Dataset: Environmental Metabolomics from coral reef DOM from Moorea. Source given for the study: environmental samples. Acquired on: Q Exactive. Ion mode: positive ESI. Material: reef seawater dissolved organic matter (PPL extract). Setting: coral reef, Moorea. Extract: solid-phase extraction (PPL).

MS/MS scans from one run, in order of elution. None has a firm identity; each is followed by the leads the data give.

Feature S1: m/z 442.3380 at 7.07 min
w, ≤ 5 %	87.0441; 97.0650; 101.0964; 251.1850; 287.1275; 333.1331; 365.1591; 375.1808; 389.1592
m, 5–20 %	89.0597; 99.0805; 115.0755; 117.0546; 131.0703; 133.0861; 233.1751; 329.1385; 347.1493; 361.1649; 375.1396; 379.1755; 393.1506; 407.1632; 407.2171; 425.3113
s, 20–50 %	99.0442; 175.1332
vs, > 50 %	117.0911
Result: By mass alone: 133.0861 C6H13O3+, 131.0703 C6H11O3+, 117.0911 C6H13O2+, 117.0546 C5H9O3+, 115.0755 C6H11O2+, 99.0805 C6H11O+, 99.0442 C5H7O2+, 89.0597 C4H9O2+.

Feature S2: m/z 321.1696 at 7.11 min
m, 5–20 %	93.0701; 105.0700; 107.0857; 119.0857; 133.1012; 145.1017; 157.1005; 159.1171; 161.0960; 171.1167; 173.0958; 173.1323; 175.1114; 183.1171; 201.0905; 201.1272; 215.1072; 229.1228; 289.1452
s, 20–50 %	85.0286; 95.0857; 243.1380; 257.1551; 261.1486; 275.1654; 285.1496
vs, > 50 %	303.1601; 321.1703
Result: By mass alone: 173.1323 C13H17+, 171.1167 C13H15+, 159.1171 C12H15+, 145.1017 C11H13+, 133.1012 C10H13+, 119.0857 C9H11+, 107.0857 C8H11+, 105.0700 C8H9+, 95.0857 C7H11+, 93.0701 C7H9+, 85.0286 C4H5O2+.

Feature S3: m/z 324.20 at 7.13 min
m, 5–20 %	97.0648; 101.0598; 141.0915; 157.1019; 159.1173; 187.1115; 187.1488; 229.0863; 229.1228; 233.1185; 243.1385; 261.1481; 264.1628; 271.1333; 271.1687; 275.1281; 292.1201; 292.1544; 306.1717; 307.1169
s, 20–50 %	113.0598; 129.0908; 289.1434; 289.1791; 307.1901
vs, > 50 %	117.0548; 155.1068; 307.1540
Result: By mass alone: 159.1173 C12H15+, 155.1068 C9H15O2+, 141.0915 C8H13O2+, 129.0908 C7H13O2+, 117.0548 C5H9O3+, 113.0598 C6H9O2+, 101.0598 C5H9O2+, 97.0648 C6H9O+.

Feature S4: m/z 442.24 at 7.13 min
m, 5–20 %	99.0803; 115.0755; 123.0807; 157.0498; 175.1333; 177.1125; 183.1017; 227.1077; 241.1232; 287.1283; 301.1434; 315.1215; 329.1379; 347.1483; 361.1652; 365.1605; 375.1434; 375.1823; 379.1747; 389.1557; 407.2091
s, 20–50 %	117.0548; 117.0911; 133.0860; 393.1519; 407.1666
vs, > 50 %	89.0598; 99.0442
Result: By mass alone: 157.0498 C7H9O4+, 133.0860 C6H13O3+, 123.0807 C8H11O+, 117.0911 C6H13O2+, 117.0548 C5H9O3+, 115.0755 C6H11O2+, 99.0803 C6H11O+, 99.0442 C5H7O2+, 89.0598 C4H9O2+.

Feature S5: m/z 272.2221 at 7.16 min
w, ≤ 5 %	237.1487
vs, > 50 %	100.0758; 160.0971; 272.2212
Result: By mass alone: 160.0971 C7H14NO3+, 100.0758 C5H10NO+.

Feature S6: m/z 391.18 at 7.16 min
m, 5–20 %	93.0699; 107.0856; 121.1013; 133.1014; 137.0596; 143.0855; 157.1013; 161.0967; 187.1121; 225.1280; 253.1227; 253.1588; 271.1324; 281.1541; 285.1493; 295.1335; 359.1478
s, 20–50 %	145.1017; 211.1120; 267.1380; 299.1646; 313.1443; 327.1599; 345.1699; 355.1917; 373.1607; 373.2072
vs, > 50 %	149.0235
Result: By mass alone: 157.1013 C12H13+, 145.1017 C11H13+, 143.0855 C11H11+, 133.1014 C10H13+, 121.1013 C9H13+, 107.0856 C8H11+, 93.0699 C7H9+.

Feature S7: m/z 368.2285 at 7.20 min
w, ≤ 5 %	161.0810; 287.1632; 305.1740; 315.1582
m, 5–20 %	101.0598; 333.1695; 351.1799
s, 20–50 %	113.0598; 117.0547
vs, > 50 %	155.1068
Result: By mass alone: 155.1068 C9H15O2+, 117.0547 C5H9O3+, 113.0598 C6H9O2+, 101.0598 C5H9O2+.

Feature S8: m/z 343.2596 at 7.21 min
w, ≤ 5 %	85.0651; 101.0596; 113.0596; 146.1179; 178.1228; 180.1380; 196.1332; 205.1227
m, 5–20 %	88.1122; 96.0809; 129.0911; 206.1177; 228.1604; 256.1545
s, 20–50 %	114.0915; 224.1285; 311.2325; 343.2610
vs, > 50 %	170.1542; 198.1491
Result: By mass alone: 170.1542 C10H20NO+, 129.0911 C7H13O2+, 114.0915 C6H12NO+, 96.0809 C6H10N+, 88.1122 C5H14N+.

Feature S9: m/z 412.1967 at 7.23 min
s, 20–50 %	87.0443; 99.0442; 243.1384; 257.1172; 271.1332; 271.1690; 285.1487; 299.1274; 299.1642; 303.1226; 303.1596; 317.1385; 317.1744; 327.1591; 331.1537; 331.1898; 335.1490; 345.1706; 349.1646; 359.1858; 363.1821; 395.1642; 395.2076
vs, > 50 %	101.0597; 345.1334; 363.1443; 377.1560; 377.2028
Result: By mass alone: 101.0597 C5H9O2+, 99.0442 C5H7O2+, 87.0443 C4H7O2+.

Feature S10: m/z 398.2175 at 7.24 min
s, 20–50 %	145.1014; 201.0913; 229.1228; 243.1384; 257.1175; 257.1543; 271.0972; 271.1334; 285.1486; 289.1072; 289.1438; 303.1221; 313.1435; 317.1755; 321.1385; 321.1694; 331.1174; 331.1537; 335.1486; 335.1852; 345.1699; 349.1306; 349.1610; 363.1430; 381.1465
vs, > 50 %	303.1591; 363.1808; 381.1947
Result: By mass alone: 145.1014 C11H13+.

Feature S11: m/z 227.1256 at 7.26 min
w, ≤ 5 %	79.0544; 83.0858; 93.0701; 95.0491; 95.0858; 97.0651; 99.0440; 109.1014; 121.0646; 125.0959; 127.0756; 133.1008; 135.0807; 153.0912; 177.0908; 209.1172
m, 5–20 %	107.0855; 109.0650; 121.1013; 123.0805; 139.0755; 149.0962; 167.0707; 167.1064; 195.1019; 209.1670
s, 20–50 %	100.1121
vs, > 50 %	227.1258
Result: By mass alone: 167.0707 C9H11O3+, 133.1008 C10H13+, 121.0646 C8H9O+, 83.0858 C6H11+.

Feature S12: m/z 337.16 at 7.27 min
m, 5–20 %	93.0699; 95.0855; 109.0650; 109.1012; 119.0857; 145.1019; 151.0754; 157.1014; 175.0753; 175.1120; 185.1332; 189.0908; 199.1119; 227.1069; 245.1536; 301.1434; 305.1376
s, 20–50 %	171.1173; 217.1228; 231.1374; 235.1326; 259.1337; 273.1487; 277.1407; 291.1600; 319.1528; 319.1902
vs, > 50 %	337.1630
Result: Likely calcium adduct ion: CaC13H31NO4S+.

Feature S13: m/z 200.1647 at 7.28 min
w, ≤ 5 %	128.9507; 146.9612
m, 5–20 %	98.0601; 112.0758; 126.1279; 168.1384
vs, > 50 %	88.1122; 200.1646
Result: By mass alone: 168.1384 C10H18NO+, 126.1279 C8H16N+, 112.0758 C6H10NO+, 98.0601 C5H8NO+, 88.1122 C5H14N+.

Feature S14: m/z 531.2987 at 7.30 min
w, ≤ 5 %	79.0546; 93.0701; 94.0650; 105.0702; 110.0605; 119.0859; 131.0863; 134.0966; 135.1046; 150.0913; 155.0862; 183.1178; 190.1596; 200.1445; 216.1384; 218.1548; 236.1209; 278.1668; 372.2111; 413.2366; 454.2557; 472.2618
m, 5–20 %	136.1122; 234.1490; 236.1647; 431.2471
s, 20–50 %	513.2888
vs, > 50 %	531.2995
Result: By mass alone: 155.0862 C12H11+, 150.0913 C9H12NO+, 136.1122 C9H14N+, 134.0966 C9H12N+, 131.0863 C10H11+, 119.0859 C9H11+, 110.0605 C6H8NO+, 105.0702 C8H9+, 94.0650 C6H8N+, 93.0701 C7H9+, 79.0546 C6H7+.

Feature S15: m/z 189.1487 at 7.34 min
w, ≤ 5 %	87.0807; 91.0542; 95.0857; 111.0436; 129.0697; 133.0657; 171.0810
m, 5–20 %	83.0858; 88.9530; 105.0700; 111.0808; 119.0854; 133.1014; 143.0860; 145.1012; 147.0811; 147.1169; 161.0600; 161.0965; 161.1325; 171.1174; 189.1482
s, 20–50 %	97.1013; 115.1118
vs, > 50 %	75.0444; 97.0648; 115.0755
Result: By mass alone: 115.1118 C7H15O+, 115.0755 C6H11O2+, 97.1013 C7H13+, 83.0858 C6H11+, 75.0444 C3H7O2+.
